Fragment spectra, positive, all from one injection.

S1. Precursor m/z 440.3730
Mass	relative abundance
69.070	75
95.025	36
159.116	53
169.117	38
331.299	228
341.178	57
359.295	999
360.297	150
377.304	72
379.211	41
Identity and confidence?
Tentative composition C26H50NO4+. Confidence 0.79. It comes off at 275 s.
Candidates for C26H46O4 [M+NH4]+, with the chance of each: COC(=O)C1CC=C(CCCC(C)CCCC(C)CCCC(C)C)CC1C(=O)OC (0.24); other (0.76)
Annotated peaks: 69.070: C5H9+; 159.116: C12H15+; 331.299: C23H39O+; 359.295: C24H39O2+; 377.304: C24H41O3+

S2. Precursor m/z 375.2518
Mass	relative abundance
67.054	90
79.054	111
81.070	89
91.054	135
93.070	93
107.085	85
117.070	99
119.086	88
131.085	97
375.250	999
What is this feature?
Ion C21H36NaO4+, likely [M+Na]+ of C21H36O4; structure open. Another ion of the same compound would help confirm this. Confidence 0.83. It comes off at 279 s.
Annotated peaks: 67.054: C5H7+; 79.054: C6H7+; 81.070: C6H9+; 91.054: C7H7+; 93.070: C7H9+; 107.085: C8H11+; 117.070: C9H9+; 119.086: C9H11+; 131.085: C10H11+; 375.250: precursor

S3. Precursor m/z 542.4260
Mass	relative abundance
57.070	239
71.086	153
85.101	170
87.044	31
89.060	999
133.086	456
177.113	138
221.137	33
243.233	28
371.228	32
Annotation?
[M+NH4]+ of C27H56O9; a weak lead is CCCCCCCCCCCOCCOCCOCCOCCOCCOCCOCCOCCO or something close to it. Likely class: Organooxygen compounds. Confidence 0.60. It comes off at 279 s.
Candidates for C27H56O9 [M+NH4]+, with the chance of each: CCCCCCCCCCCOCCOCCOCCOCCOCCOCCOCCOCCO (0.60); other (0.40)
Annotated peaks: 57.070: C4H9+; 71.086: C5H11+; 85.101: C6H13+; 89.060: C4H9O2+; 133.086: C6H13O3+; 177.113: C8H17O4+

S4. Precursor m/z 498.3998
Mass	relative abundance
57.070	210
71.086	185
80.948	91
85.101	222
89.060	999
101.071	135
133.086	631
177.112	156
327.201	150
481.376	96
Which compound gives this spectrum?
[M+NH4]+ of C25H52O8; a weak lead is CCCCCCCCCCCOCCOCCOCCOCCOCCOCCOCCO or something close to it. Likely class: Organooxygen compounds. Confidence 0.70. It comes off at 280 s.
Candidates for C25H52O8 [M+NH4]+, with the chance of each: CCCCCCCCCCCOCCOCCOCCOCCOCCOCCOCCO (0.70); other (0.30)
Annotated peaks: 57.070: C4H9+; 71.086: C5H11+; 85.101: C6H13+; 89.060: C4H9O2+; 133.086: C6H13O3+; 177.112: C8H17O4+; 327.201: C14H31O8+; 481.376: C25H53O8+

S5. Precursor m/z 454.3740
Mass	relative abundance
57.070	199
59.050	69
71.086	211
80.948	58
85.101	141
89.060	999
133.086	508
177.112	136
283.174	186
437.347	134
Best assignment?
[M+NH4]+ of C23H48O7; a weak lead is CCCCCCCCCCCOCCOCCOCCOCCOCCOCCO or something close to it. Likely class: Organooxygen compounds. Confidence 0.67. It comes off at 280 s.
Candidates for C23H48O7 [M+NH4]+, with the chance of each: CCCCCCCCCCCOCCOCCOCCOCCOCCOCCO (0.67); other (0.33)
Annotated peaks: 57.070: C4H9+; 59.050: C3H7O+; 71.086: C5H11+; 85.101: C6H13+; 89.060: C4H9O2+; 133.086: C6H13O3+; 177.112: C8H17O4+; 283.174: C12H27O7+; 437.347: C23H49O7+

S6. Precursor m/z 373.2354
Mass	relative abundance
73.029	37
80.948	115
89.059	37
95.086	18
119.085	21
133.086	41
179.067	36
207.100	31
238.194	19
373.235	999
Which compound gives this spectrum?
Tentative composition C23H33O4+. A better scan would help confirm this. It comes off at 281 s.

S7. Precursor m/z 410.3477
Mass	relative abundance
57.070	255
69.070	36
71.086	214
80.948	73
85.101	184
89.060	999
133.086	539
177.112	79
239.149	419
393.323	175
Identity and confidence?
[M+NH4]+ of C21H44O6; a weak lead is 2-[2-[2-[2-(2-undecoxyethoxy)ethoxy]ethoxy]ethoxy]ethanol, CCCCCCCCCCCOCCOCCOCCOCCOCCO or something close to it. Confidence 0.57. It comes off at 281 s.
Candidates for C21H44O6 [M+NH4]+, with the chance of each: 2-[2-[2-[2-(2-undecoxyethoxy)ethoxy]ethoxy]ethoxy]ethanol, CCCCCCCCCCCOCCOCCOCCOCCOCCO (0.57); CC(C)CCCCCCCCOCCOCCOCCOCCOCCO (0.06); CCCCCCCC(C)CCOCCOCCOCCOCCOCCO (0.05); CCC(C)CCCCCCCOCCOCCOCCOCCOCCO (0.05); other (0.27)
Annotated peaks: 57.070: C4H9+; 71.086: C5H11+; 85.101: C6H13+; 239.149: C10H23O6+; 393.323: C21H45O6+

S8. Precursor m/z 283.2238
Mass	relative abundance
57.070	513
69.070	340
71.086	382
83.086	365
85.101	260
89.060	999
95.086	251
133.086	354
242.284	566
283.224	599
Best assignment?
Tentative composition C15H32NaO3+. Confidence 0.67. It comes off at 282 s.
Candidates for C15H32O3 [M+Na]+, with the chance of each: 2-(2-undecoxyethoxy)ethanol, CCCCCCCCCCCOCCOCCO (0.09); other (0.91)
Annotated peaks: 57.070: C4H9+; 69.070: C5H9+; 71.086: C5H11+; 83.086: C6H11+; 85.101: C6H13+; 95.086: C7H11+; 283.224: precursor

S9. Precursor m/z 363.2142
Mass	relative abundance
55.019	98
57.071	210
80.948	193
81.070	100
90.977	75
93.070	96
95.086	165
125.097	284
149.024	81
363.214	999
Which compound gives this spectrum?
By mass alone: 125.097 C8H13O+, 95.086 C7H11+, 93.070 C7H9+, 81.070 C6H9+, 57.071 C4H9+, 55.019 C3H3O+. It comes off at 283 s.

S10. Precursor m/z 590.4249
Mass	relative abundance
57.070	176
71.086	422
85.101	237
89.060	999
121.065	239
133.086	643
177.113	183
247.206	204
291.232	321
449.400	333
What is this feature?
[M+NH4]+ of C31H56O9; a weak lead is CCCCCCCCCc1ccc(OCCOCCOCCOCCOCCOCCOCCOCCO)cc1 or something close to it. Likely class: Phenol ethers. Confidence 0.52. It comes off at 284 s.
Candidates for C31H56O9 [M+NH4]+, with the chance of each: CCCCCCCCCc1ccc(OCCOCCOCCOCCOCCOCCOCCOCCO)cc1 (0.42); CCCCCCC(C)(C)c1ccc(OCCOCCOCCOCCOCCOCCOCCOCCO)cc1 (0.07); CCC(C)CCC(CC)c1ccc(OCCOCCOCCOCCOCCOCCOCCOCCO)cc1 (0.03); other (0.48)
Annotated peaks: 57.070: C4H9+; 71.086: C5H11+; 85.101: C6H13+; 121.065: C8H9O+; 247.206: C17H27O+; 291.232: C19H31O2+; 449.400: C29H53O3+

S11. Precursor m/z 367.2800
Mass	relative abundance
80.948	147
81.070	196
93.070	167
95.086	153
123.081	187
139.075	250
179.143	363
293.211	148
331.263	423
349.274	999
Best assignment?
By mass alone: 123.081 C8H11O+, 95.086 C7H11+, 93.070 C7H9+, 81.070 C6H9+. It comes off at 285 s.

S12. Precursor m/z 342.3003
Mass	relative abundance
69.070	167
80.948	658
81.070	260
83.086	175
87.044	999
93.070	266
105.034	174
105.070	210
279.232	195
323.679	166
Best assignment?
Tentative composition C20H40NO3+. Confidence 0.84. It comes off at 285 s.
Annotated peaks: 69.070: C5H9+; 81.070: C6H9+; 83.086: C6H11+; 87.044: C4H7O2+; 93.070: C7H9+; 105.034: C7H5O+; 105.070: C8H9+; 279.232: C18H31O2+

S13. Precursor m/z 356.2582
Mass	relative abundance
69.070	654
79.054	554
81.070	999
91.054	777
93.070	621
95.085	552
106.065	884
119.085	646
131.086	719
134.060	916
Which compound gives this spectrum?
Tentative formulas, best first: C23H34NO2+ 0.88. Under C23H34NO2+: fragments: 134.060 C8H8NO+, 131.086 C10H11+, 119.085 C9H11+, 106.065 C7H8N+, 95.085 C7H11+, 93.070 C7H9+, 91.054 C7H7+, 81.070 C6H9+, 79.054 C6H7+, 69.070 C5H9+. It comes off at 286 s.

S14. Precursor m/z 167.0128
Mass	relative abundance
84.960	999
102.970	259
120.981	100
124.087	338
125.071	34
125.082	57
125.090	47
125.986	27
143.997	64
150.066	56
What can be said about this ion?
Reads as calcium adduct ion (CaC5H7N2O2+). Confidence 0.89. It comes off at 287 s.

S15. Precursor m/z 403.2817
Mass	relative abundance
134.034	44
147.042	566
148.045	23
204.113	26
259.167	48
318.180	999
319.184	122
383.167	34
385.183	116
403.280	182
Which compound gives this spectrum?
Tentative composition C23H40NaO4+. Confidence 0.53. It comes off at 288 s.
Annotated peaks: 147.042: C7H8NaO2+; 259.167: C15H24NaO2+; 318.180: C17H27NaO4+•; 403.280: precursor

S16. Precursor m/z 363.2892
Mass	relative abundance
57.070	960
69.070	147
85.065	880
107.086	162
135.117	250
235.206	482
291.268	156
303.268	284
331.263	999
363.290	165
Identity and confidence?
Tentative composition C23H39O3+. Confidence 0.63. It comes off at 289 s.
Annotated peaks: 57.070: C4H9+; 69.070: C5H9+; 85.065: C5H9O+; 107.086: C8H11+; 135.117: C10H15+; 235.206: C16H27O+; 291.268: C20H35O+; 303.268: C21H35O+; 331.263: C22H35O2+; 363.290: precursor

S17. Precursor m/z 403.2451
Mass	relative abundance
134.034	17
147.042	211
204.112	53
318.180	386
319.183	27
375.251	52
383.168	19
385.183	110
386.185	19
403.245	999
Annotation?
Tentative formulas, best first: C22H36NaO5+ 0.19. Neutral losses: CO to 375.251. It comes off at 289 s.

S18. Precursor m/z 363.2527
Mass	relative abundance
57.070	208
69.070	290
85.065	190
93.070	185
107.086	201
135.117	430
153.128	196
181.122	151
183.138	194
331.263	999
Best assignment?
The ion is C22H35O4+. Confidence 0.95. It comes off at 290 s.
Annotated peaks: 57.070: C4H9+; 69.070: C5H9+; 85.065: C5H9O+; 93.070: C7H9+; 107.086: C8H11+; 135.117: C10H15+; 153.128: C10H17O+; 181.122: C11H17O2+; 183.138: C11H19O2+

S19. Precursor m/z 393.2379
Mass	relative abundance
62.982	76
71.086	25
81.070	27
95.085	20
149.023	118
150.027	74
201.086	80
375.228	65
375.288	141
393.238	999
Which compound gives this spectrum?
The ion is C24H34NaO3+. Another ion of the same compound would help confirm this. It comes off at 290 s.

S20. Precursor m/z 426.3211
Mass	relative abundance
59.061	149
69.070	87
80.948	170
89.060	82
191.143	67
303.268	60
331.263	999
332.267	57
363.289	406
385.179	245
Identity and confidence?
Tentative composition C24H44NO5+. Confidence 0.87. It comes off at 290 s.
Annotated peaks: 69.070: C5H9+; 191.143: C13H19O+; 303.268: C21H35O+; 331.263: C22H35O2+; 363.289: C23H39O3+

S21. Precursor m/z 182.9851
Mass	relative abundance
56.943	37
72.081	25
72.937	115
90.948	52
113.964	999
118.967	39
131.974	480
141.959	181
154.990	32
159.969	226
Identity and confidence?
Reads as inorganic or metal-containing ion. Confidence 0.80. It comes off at 291 s.

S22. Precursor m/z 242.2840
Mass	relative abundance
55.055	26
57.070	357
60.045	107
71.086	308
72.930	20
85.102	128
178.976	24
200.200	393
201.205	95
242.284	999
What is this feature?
The ion is C16H36N+. Confidence 1.00. It comes off at 291 s.
Annotated peaks: 55.055: C4H7+; 57.070: C4H9+; 71.086: C5H11+; 85.102: C6H13+; 242.284: precursor

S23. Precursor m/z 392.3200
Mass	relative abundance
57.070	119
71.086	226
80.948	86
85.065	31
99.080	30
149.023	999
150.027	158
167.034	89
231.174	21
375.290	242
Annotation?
Tentative formulas, best first: C21H46NO3S+ 0.09. By mass alone: 71.086 C5H11+, 57.070 C4H9+. It comes off at 292 s.

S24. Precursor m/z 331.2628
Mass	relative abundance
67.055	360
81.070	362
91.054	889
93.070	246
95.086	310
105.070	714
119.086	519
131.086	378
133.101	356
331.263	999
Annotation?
Ion C22H35O2+, likely [M+H]+ of C22H34O2; structure open. Confidence 0.80. It comes off at 293 s.
Annotated peaks: 67.055: C5H7+; 81.070: C6H9+; 91.054: C7H7+; 93.070: C7H9+; 95.086: C7H11+; 105.070: C8H9+; 119.086: C9H11+; 131.086: C10H11+; 133.101: C10H13+; 331.263: precursor

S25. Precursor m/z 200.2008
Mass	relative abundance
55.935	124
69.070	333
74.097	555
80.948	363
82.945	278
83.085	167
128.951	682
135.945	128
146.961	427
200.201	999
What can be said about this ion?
Tentative composition C12H26NO+. It comes off at 293 s.

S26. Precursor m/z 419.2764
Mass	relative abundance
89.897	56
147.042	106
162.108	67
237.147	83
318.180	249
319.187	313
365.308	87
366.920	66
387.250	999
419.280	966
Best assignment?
Tentative formulas, best first: C23H40NaO5+ 0.19. Neutral losses: CH4O to 387.250. It comes off at 294 s.

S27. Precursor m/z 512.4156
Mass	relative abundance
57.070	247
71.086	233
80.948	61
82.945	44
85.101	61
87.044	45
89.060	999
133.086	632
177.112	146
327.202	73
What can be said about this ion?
[M+NH4]+ of C26H54O8; a weak lead is Dodecylheptaglycol, CCCCCCCCCCCCOCCOCCOCCOCCOCCOCCOCCO or something close to it. Likely class: Organooxygen compounds. Confidence 0.52. It comes off at 296 s.
Candidates for C26H54O8 [M+NH4]+, with the chance of each: Dodecylheptaglycol, CCCCCCCCCCCCOCCOCCOCCOCCOCCOCCOCCO (0.52); other (0.48)
Annotated peaks: 57.070: C4H9+; 71.086: C5H11+; 85.101: C6H13+; 87.044: C4H7O2+; 89.060: C4H9O2+; 133.086: C6H13O3+; 177.112: C8H17O4+; 327.202: C14H31O8+

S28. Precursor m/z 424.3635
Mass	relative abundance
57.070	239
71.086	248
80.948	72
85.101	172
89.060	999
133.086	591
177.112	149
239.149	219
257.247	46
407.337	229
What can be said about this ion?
[M+NH4]+ of C22H46O6; a weak lead is Laureth-5, CCCCCCCCCCCCOCCOCCOCCOCCOCCO or something close to it. Likely class: Organooxygen compounds. Confidence 0.69. It comes off at 297 s.
Candidates for C22H46O6 [M+NH4]+, with the chance of each: Laureth-5, CCCCCCCCCCCCOCCOCCOCCOCCOCCO (0.69); CCCCCC(C)CCCCCOCCOCCOCCOCCOCCO (0.07); CCCCCCCCC(C)CCOCCOCCOCCOCCOCCO (0.06); CCCCCCC(C)CCCCOCCOCCOCCOCCOCCO (0.03); other (0.15)
Annotated peaks: 57.070: C4H9+; 71.086: C5H11+; 85.101: C6H13+; 239.149: C10H23O6+; 407.337: C22H47O6+

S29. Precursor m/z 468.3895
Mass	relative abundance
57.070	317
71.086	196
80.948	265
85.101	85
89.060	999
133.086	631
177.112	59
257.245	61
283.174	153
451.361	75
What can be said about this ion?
[M+NH4]+ of C24H50O7; a weak lead is Hexaethylene glycol monododecyl ether, CCCCCCCCCCCCOCCOCCOCCOCCOCCOCCO or something close to it. Likely class: Organooxygen compounds. Confidence 0.55. It comes off at 297 s.
Candidates for C24H50O7 [M+NH4]+, with the chance of each: Hexaethylene glycol monododecyl ether, CCCCCCCCCCCCOCCOCCOCCOCCOCCOCCO (0.55); other (0.45)
Annotated peaks: 57.070: C4H9+; 71.086: C5H11+; 85.101: C6H13+; 283.174: C12H27O7+; 451.361: C24H51O7+

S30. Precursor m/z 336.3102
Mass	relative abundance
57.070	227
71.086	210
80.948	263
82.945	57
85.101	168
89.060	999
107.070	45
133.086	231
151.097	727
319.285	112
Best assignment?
[M+NH4]+ of C18H38O4; probably Triethylene Glycol Monododecyl Ether, CCCCCCCCCCCCOCCOCCOCCO or a near isomer. Likely class: Organooxygen compounds. Confidence 0.70. It comes off at 298 s.
Candidates for C18H38O4 [M+NH4]+, with the chance of each: Triethylene Glycol Monododecyl Ether, CCCCCCCCCCCCOCCOCCOCCO (0.70); other (0.30)
Annotated peaks: 57.070: C4H9+; 71.086: C5H11+; 85.101: C6H13+; 107.070: C4H11O3+; 151.097: C6H15O4+; 319.285: C18H39O4+

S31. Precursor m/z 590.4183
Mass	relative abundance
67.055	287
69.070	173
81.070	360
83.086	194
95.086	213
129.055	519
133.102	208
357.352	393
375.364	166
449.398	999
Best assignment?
Tentative composition C31H61NO7P+. Likely class: Glycerophospholipids. Confidence 0.90. It comes off at 299 s.
Annotated peaks: 67.055: C5H7+; 69.070: C5H9+; 81.070: C6H9+; 83.086: C6H11+; 95.086: C7H11+; 129.055: C6H9O3+; 133.102: C10H13+; 357.352: C26H45+; 375.364: C26H47O+; 449.398: C29H53O3+

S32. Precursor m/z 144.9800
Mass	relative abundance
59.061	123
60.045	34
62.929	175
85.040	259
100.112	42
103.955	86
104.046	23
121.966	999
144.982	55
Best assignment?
Reads as inorganic or metal-containing ion. A better scan would help confirm this. Confidence 0.78. It comes off at 299 s.

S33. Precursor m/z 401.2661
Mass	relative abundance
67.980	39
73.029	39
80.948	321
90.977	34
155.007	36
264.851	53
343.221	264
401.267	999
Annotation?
Tentative composition C25H37O4+. A better scan would help confirm this. It comes off at 300 s.

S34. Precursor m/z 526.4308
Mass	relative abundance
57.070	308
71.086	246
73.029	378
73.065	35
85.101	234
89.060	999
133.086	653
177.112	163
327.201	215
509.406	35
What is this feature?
[M+NH4]+ of C27H56O8; probably CCCCCCCCCCCCCOCCOCCOCCOCCOCCOCCOCCO or a near isomer. Likely class: Organooxygen compounds. Confidence 0.70. It comes off at 300 s.
Candidates for C27H56O8 [M+NH4]+, with the chance of each: CCCCCCCCCCCCCOCCOCCOCCOCCOCCOCCOCCO (0.70); CC(C)CCCCCCCCCCOCCOCCOCCOCCOCCOCCOCCO (0.04); other (0.26)
Annotated peaks: 57.070: C4H9+; 71.086: C5H11+; 73.029: C3H5O2+; 85.101: C6H13+; 327.201: C14H31O8+

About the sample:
Source given for the study: environmental samples
Instrument: Q Exactive
Study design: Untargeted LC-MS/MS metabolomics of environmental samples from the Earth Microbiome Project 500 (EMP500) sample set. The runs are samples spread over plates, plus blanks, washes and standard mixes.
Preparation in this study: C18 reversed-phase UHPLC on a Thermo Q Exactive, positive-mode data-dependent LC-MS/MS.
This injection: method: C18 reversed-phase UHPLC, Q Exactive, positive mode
Dataset: EMP 500 Metabolomics
